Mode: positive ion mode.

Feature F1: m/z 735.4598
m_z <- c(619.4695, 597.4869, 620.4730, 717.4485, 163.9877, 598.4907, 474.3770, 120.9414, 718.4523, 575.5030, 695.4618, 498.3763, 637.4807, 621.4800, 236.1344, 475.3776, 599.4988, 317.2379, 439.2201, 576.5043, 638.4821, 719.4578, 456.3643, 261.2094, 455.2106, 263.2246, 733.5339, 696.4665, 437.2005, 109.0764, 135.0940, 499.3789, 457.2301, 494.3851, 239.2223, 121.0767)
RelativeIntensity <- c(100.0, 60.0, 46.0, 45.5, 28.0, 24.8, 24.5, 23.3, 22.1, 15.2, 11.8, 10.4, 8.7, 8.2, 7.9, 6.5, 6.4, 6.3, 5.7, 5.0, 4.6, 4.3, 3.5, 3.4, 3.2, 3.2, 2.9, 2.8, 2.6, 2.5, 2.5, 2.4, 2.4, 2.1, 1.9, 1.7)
assignment <- c(NA, "C37H66NaO4+", NA, "C39H67NaO8P+", NA, NA, NA, NA, NA, NA, NA, NA, "C39H66NaO5+", NA, NA, NA, "C37H68NaO4+", NA, "C21H37NaO6P+", NA, NA, NA, NA, NA, NA, NA, NA, NA, NA, NA, NA, NA, NA, NA, NA, NA)
Result: Ion formula probably C39H69NaO9P+. A better scan would help confirm this. Elutes at 418 s.

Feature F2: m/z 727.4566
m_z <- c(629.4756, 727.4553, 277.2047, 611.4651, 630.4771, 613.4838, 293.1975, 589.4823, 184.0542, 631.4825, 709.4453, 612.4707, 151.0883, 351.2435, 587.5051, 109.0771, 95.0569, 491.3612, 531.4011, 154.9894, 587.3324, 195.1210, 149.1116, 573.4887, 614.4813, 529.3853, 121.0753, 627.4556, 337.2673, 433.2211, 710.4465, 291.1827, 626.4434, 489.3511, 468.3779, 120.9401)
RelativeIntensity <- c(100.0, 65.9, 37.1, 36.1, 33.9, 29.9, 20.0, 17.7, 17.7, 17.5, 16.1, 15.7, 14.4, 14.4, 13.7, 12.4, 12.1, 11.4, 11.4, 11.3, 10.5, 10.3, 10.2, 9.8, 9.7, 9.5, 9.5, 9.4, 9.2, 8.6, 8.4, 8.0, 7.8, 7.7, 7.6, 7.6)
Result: Mass differences fit H2O to 709.4453, H3PO4 to 629.4756. Low-mass fragments fit 121.0753 C7H9N2+. No formula scored well. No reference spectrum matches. Elutes at 406 s.

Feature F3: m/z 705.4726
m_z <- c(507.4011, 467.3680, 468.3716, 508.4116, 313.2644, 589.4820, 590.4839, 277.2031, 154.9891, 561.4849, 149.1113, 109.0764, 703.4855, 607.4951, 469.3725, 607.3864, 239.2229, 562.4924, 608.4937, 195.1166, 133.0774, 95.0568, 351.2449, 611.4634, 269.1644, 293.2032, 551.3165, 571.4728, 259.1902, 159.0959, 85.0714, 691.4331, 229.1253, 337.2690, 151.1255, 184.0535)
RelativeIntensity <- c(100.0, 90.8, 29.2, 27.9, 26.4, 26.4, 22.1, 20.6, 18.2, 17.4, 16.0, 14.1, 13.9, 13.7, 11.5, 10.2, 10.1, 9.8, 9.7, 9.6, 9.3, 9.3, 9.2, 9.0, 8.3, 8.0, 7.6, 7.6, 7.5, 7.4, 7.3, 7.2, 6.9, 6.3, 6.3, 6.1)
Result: Mass differences fit H3PO4 to 607.4951. Low-mass fragments fit 109.0764 C6H9N2+. No formula scored well. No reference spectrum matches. Elutes at 411 s.

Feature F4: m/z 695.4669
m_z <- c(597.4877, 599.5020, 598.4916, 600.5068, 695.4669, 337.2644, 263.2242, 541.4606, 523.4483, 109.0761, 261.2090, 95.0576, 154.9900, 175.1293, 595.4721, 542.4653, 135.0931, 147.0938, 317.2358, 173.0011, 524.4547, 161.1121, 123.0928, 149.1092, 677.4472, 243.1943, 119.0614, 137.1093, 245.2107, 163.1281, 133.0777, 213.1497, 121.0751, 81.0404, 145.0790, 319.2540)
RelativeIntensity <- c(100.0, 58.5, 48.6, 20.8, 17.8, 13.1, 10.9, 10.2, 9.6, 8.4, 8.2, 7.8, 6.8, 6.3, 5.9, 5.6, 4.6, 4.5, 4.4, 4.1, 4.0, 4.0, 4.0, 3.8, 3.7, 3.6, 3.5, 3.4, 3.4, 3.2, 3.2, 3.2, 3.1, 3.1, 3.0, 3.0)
assignment <- c("C39H65O4+", "C39H67O4+", NA, NA, "precursor", NA, NA, "C36H61O3+", NA, NA, NA, NA, "C6H4O3P+", NA, "C39H63O4+", NA, NA, NA, NA, NA, NA, NA, NA, NA, NA, NA, NA, NA, NA, NA, NA, NA, NA, NA, NA, NA)
Result: Ion formula probably C39H68O8P+. Elutes at 416 s.

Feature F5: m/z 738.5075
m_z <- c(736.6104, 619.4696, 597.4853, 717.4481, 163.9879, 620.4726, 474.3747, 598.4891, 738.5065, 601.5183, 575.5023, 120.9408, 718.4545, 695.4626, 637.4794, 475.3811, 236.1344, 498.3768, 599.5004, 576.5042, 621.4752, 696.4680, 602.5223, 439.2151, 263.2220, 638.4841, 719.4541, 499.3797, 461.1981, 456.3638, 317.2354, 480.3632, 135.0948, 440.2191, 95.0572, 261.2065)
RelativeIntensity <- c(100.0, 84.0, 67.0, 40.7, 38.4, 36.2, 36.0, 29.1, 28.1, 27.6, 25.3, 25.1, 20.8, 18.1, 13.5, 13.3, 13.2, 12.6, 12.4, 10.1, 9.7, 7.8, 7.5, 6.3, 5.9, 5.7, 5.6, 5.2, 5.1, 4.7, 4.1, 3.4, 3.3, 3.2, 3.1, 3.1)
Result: Ion formula probably C41H73NO8P+. A better scan would help confirm this. Elutes at 416 s.

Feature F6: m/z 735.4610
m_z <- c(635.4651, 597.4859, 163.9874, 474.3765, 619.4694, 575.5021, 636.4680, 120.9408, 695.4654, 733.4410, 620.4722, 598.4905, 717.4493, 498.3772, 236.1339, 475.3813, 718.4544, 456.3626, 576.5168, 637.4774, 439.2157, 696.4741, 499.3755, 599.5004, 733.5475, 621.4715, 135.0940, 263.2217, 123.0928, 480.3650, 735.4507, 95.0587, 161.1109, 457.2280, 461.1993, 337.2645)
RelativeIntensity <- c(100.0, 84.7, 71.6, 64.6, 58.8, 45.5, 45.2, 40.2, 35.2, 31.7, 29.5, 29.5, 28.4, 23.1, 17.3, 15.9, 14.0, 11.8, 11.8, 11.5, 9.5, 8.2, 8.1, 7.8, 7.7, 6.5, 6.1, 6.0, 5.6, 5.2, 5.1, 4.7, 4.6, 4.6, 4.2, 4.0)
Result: Ion formula probably C39H69NaO9P+. A better scan would help confirm this. Elutes at 424 s.

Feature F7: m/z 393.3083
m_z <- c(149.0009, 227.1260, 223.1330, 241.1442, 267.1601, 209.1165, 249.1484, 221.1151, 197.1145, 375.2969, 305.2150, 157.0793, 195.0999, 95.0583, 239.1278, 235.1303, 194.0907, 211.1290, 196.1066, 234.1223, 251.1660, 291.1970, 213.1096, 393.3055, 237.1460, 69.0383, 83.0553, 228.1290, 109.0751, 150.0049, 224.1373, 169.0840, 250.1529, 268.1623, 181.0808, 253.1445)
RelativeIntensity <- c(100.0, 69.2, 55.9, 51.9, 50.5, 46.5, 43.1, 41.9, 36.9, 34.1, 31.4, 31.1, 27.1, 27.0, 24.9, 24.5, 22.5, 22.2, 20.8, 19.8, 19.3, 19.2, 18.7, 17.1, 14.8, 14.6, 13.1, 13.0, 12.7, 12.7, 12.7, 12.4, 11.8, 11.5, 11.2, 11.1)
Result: Mass differences fit H2O to 375.2969. No formula scored well. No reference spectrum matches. Elutes at 406 s.

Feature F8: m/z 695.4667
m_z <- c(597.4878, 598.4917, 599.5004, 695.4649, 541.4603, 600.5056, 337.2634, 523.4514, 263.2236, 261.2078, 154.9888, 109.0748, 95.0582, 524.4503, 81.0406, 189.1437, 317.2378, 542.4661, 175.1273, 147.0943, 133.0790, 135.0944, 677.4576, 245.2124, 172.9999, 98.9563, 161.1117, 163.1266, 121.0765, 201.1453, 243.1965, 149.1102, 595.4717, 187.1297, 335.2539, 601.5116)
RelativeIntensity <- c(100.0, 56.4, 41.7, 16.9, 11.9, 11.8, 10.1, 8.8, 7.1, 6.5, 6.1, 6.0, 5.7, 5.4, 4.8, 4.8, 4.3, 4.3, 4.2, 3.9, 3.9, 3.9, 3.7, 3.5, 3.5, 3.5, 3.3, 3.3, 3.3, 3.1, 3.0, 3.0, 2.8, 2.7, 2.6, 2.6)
assignment <- c("C39H65O4+", NA, "C39H67O4+", NA, "C36H61O3+", NA, NA, NA, NA, NA, "C6H4O3P+", NA, NA, NA, NA, NA, NA, NA, NA, NA, NA, NA, NA, NA, NA, NA, NA, NA, NA, NA, NA, NA, NA, NA, NA, NA)
Result: Ion formula probably C39H68O8P+. Elutes at 419 s.

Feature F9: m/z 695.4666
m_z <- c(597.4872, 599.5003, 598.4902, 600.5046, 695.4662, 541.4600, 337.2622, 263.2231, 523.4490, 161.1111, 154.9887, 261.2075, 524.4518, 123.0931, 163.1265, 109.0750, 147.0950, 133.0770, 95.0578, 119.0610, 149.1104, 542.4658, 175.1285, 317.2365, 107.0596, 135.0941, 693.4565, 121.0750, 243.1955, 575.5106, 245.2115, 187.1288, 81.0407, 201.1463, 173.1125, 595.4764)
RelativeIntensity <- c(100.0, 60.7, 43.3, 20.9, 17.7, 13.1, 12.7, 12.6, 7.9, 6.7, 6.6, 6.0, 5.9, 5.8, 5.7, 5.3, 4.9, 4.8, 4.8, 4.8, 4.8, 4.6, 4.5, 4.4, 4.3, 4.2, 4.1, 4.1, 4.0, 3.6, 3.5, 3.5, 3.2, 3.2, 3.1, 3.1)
assignment <- c("C39H65O4+", "C39H67O4+", NA, NA, "precursor", "C36H61O3+", NA, "C14H31O4+", NA, NA, "C6H4O3P+", "C14H29O4+", NA, NA, NA, NA, NA, NA, NA, NA, NA, NA, NA, NA, NA, NA, NA, NA, "C14H27O3+", NA, NA, NA, NA, NA, NA, NA)
Result: Ion formula probably C39H68O8P+. Elutes at 421 s.

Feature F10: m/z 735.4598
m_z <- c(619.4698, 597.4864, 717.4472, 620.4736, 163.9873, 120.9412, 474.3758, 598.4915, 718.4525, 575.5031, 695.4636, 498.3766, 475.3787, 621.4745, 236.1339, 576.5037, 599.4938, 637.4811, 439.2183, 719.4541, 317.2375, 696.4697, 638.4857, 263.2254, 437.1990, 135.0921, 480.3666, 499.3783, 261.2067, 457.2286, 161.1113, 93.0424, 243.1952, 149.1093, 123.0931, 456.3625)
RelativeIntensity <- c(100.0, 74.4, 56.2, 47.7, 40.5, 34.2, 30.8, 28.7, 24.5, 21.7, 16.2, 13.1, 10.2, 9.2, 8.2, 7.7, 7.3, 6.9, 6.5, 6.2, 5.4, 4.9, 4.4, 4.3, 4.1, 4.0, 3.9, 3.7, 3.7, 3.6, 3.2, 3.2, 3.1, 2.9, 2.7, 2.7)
assignment <- c(NA, "C37H66NaO4+", "C39H67NaO8P+", NA, NA, NA, NA, NA, NA, NA, NA, NA, NA, NA, NA, NA, NA, "C39H66NaO5+", NA, NA, NA, NA, NA, NA, NA, NA, NA, NA, NA, NA, NA, NA, NA, NA, NA, NA)
Result: Ion formula probably C39H69NaO9P+. A better scan would help confirm this. Elutes at 419 s.

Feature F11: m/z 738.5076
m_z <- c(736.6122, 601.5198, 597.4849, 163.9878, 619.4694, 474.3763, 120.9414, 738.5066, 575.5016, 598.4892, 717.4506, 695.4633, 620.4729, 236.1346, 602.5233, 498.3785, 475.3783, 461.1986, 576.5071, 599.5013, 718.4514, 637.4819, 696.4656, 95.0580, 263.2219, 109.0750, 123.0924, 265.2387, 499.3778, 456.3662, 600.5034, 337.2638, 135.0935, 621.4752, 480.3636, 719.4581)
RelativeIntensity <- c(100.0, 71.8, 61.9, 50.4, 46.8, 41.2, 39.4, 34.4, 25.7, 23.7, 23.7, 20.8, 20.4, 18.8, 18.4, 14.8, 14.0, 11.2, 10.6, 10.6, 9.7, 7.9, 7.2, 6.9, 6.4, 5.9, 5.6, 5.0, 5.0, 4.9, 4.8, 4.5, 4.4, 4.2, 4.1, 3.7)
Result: Ion formula probably C41H73NO8P+. A better scan would help confirm this. Elutes at 422 s.

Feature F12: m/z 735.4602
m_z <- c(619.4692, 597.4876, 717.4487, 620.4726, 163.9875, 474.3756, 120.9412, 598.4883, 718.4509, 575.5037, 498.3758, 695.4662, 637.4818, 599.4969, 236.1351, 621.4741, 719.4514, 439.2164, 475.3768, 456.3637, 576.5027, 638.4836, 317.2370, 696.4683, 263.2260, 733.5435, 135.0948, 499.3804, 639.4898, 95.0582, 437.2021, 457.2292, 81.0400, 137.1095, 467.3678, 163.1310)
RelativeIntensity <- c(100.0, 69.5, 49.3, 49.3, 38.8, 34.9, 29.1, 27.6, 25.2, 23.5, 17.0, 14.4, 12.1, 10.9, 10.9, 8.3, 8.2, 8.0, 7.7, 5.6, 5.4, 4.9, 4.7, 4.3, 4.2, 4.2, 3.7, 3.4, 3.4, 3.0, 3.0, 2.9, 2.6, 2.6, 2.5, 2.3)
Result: Ion formula probably C39H69NaO9P+. A better scan would help confirm this. Elutes at 416 s.

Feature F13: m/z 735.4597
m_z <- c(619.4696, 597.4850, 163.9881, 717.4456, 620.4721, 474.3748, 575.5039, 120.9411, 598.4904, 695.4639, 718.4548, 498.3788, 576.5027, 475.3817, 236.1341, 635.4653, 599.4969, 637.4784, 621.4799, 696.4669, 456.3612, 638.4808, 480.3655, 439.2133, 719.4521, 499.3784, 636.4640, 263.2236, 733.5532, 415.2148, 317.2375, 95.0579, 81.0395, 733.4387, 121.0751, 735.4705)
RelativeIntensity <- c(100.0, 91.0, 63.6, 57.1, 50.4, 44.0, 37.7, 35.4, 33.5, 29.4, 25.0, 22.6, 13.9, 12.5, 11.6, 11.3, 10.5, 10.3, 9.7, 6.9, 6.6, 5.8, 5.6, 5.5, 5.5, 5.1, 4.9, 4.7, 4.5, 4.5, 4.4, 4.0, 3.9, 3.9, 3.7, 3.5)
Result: Ion formula probably C39H69NaO9P+. A better scan would help confirm this. Elutes at 421 s.

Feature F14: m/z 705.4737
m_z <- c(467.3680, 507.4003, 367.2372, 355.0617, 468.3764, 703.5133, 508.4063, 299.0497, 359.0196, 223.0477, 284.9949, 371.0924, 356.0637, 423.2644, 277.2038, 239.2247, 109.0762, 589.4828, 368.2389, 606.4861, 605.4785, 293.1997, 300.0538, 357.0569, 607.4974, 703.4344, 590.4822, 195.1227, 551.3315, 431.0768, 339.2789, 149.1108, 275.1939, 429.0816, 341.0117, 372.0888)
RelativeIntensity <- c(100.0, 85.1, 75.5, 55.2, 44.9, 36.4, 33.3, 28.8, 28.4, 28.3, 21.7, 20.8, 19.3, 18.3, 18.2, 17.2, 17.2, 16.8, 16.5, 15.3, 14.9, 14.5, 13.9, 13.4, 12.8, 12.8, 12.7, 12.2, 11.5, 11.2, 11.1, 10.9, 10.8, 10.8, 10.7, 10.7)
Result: Mass differences fit H3PO4 to 607.4974. Low-mass fragments fit 109.0762 C6H9N2+. No formula scored well. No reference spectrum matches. Elutes at 415 s.

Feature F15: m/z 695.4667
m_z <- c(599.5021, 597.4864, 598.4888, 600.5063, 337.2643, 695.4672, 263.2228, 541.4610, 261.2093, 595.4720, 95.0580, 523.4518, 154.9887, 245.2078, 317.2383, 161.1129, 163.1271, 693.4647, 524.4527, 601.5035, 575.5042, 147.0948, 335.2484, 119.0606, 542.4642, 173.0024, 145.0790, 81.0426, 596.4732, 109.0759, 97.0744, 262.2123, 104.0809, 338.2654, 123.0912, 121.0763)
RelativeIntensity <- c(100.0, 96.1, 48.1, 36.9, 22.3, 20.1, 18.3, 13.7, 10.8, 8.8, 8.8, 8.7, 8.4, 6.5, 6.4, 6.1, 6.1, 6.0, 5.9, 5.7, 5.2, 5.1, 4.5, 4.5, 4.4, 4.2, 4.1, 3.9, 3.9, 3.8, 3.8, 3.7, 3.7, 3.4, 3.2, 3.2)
assignment <- c("C37H68NaO4+", "C37H66NaO4+", NA, NA, NA, NA, "C14H31O4+", NA, NA, NA, NA, "C36H59O2+", "C6H4O3P+", NA, NA, NA, NA, NA, NA, NA, "C35H68NaO4+", NA, NA, NA, NA, NA, NA, NA, NA, NA, NA, NA, NA, NA, NA, NA)
Result: Probably PA 34:2, C37H69O8P, as [M+Na]+. A better scan would help confirm this. Elutes at 422 s.

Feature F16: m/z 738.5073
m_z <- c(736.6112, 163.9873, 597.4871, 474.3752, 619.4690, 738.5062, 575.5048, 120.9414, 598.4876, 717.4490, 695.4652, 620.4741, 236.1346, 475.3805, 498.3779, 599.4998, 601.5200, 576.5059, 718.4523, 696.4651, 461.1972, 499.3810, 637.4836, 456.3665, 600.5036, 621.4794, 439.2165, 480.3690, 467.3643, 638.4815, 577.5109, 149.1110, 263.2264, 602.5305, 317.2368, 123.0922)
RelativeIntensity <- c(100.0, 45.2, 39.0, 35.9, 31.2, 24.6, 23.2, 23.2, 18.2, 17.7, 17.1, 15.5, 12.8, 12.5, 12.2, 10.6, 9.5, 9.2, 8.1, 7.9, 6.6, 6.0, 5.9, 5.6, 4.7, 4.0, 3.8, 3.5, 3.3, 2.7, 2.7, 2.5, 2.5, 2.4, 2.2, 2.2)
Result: Ion formula probably C41H73NO8P+. A better scan would help confirm this. Elutes at 414 s.

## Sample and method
Organism: Ramaria formosa
Instrument: impact HD
Material: mushroom fruiting body tissue
Extract: methanol
Setting: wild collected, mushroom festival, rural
Title: Mount Pisgah Mushrooms 2019 Samples
